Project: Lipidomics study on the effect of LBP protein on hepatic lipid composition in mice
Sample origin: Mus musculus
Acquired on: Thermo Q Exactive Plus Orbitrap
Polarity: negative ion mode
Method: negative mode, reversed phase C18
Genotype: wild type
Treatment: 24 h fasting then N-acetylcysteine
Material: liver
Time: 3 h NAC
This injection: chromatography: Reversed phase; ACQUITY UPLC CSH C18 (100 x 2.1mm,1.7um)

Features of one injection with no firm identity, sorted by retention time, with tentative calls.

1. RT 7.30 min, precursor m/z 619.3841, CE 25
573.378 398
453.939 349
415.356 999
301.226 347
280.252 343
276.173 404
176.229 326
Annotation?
Best ion formula, uncertain: C35H55O9-. This scan alone may not settle the call.

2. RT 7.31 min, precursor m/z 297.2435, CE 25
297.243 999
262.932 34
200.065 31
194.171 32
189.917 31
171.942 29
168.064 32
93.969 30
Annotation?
Best ion formula, uncertain: C18H33O3-.

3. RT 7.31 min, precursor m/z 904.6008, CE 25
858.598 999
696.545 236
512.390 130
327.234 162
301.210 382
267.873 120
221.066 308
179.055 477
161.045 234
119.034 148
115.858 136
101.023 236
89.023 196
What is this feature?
The ion is C47H86NO15-.

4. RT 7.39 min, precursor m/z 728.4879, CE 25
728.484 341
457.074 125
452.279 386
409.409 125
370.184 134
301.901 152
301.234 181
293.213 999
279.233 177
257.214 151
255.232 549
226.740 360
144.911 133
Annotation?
Ion C39H71NO9P-, likely [M-H]- of C39H72NO9P; structure open. Likely class: Glycerophospholipids. Confidence 0.92.
Fragment ions: 728.484 precursor; 452.279 C21H43NO7P-; 279.233 C18H31O2-; 257.214 C18H27N-•; 255.232 C16H31O2-

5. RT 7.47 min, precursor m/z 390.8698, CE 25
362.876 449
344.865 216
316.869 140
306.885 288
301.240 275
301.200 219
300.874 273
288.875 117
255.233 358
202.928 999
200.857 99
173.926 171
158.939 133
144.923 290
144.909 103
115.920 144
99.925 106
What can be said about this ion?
Reads as inorganic or metal-containing ion. Confidence 0.80.

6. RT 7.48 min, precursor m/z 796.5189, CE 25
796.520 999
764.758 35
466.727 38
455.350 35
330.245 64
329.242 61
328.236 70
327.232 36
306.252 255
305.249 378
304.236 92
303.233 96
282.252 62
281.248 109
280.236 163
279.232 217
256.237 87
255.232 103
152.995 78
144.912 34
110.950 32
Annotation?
Best ion formula, uncertain: C44H76O10P-.

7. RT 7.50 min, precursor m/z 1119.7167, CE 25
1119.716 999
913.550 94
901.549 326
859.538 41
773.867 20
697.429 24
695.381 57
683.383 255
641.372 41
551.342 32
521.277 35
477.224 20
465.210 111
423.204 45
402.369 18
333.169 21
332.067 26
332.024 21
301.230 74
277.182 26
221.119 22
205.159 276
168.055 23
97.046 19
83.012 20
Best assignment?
Ion C69H99O12-, likely [M-H]- of C69H100O12; structure open.

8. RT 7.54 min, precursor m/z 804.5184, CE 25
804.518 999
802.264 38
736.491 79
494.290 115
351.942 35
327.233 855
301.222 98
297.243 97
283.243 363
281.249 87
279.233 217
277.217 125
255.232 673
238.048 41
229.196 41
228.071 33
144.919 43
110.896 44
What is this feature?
Ion C45H75NO9P-, likely [M-H]- of C45H76NO9P; structure open. Likely class: Glycerophospholipids. Confidence 0.78.
Chance of each structure for C45H76NO9P [M-H]-: CCC=CCC=CCC=CCC=CCC=CCC=CCCC(=O)OC(COC(=O)CCCCCCCCCCCCCCC)COP(=O)(O)OCC(N)C(C)=O: 0.26; CCC=CCC=CCC=CCC=CCC=CCC=CCCC(=O)OC(COC(=O)CCCCCCCCCCCCCCC)COP(=O)(O)OCCNC(C)=O (in silico): 0.07; none of these: 0.67
Fragment ions: 804.518 precursor; 736.491 C41H71NO8P- (C4H4O lost); 494.290 C30H40NO5-; 327.233 C22H31O2-; 297.243 C18H33O3-; 283.243 C21H31-; 281.249 C18H33O2-; 279.233 C18H31O2-; 277.217 C18H29O2-; 255.232 C16H31O2-; 238.048 C7H13NO6P-; 229.196 C17H25-

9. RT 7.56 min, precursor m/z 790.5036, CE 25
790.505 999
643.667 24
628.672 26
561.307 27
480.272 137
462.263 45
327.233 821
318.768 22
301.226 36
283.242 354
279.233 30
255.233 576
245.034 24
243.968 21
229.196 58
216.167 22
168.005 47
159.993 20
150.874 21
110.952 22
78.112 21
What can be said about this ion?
Ion C44H73NO9P-, likely [M-H]- of C44H74NO9P; structure open. Likely class: Glycerophospholipids. Confidence 0.84.
Chance of each structure for C44H74NO9P [M-H]-: CCC=CCC=CCC=CCC=CCC=CCC=CCCC(=O)OC(COC(=O)CCCCCCCCCCCCCCC)COP(=O)(O)OCCNC=O (in silico): 0.09; CCC=CCC=CCC=CCC=CCC=CCC=CCCC(=O)OCC(COP(=O)(O)OCCNC(=O)CCCCCCCCCCCCC)OC(=O)CC: 0.03; none of these: 0.88
Fragment ions: 790.505 precursor; 480.272 C22H43NO8P-; 462.263 C22H41NO7P-; 327.233 C22H31O2-; 283.242 C21H31-; 255.233 C16H31O2-; 229.196 C17H25-

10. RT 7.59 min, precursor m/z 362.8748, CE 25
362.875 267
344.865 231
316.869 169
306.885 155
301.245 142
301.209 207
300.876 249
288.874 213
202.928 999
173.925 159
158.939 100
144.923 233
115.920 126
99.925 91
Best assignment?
Reads as inorganic or metal-containing ion. Confidence 0.80.

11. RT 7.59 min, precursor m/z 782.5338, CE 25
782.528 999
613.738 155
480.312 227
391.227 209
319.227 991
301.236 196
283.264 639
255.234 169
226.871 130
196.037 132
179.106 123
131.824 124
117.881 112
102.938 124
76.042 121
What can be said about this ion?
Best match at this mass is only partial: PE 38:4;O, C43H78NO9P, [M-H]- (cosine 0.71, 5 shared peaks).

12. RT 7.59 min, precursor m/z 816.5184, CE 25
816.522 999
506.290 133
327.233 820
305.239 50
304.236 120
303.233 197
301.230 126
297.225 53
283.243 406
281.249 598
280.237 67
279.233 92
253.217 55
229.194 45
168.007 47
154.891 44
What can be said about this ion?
Best ion formula, uncertain: C46H75NO9P-. This scan alone may not settle the call. Confidence 0.79.
Fragment ions: 816.522 precursor; 327.233 C22H31O2-; 303.233 C20H31O2-; 283.243 C21H31-; 281.249 C18H33O2-; 279.233 C18H31O2-; 253.217 C16H29O2-; 168.007 C3H7NO5P-

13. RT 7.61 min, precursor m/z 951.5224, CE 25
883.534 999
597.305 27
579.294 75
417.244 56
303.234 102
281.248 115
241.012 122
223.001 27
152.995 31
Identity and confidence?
Tentatively the lipid PI 38:5 (C47H81O13P, [M-H+HCOONa]-). This ion alone may not settle the call. Confidence 0.66.
Fragment ions: 883.534 C47H80O13P- (CHNaO2 lost); 417.244 C28H33O3-; 281.248 C18H33O2-

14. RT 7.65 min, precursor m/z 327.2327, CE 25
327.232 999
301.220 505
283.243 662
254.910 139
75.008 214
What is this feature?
The ion is C22H31O2-. This scan alone may not settle the call.

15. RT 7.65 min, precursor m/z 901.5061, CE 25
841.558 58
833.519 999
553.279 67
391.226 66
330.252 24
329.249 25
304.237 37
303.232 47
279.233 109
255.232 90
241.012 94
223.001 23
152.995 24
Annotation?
Likely the lipid PI 34:2 (C43H79O13P, [M-H+HCOONa]-). This ion alone may not settle the call. Confidence 0.73.
Fragment ions: 833.519 C43H78O13P- (CHNaO2 lost); 553.279 C25H46O11P-; 303.232 C20H31O2-; 279.233 C18H31O2-; 255.232 C16H31O2-

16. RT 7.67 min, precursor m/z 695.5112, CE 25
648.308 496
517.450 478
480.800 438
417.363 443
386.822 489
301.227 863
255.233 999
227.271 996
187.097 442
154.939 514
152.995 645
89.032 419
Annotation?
Best ion formula, uncertain: C37H73N2NaO6P-. This ion alone may not settle the call.

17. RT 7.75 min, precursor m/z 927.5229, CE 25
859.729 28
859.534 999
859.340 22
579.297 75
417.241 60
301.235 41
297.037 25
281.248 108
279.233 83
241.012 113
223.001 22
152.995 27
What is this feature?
Best ion formula, uncertain: C46H81NaO15P-. This ion alone may not settle the call. Confidence 0.74.
Fragment ions: 859.534 C45H80O13P- (CHNaO2 lost); 281.248 C18H33O2-; 279.233 C18H31O2-

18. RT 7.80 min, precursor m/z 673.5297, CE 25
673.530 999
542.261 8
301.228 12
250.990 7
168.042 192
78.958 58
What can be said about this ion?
Ion C37H74N2O6P-, likely [M-H]- of C37H75N2O6P; structure open. Likely class: Sphingolipids. Confidence 0.81.
Fragment ions: 673.530 precursor; 301.228 C19H29N2O-; 168.042 C4H11NO4P-

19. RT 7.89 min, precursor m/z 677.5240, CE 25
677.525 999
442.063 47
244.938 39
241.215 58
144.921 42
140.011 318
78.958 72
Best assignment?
Likely the lipid PE-Cer 34:0;O3 (C36H75N2O7P, [M-H]-). Confidence 0.90.
Fragment ions: 677.525 precursor; 140.011 C2H7NO4P-
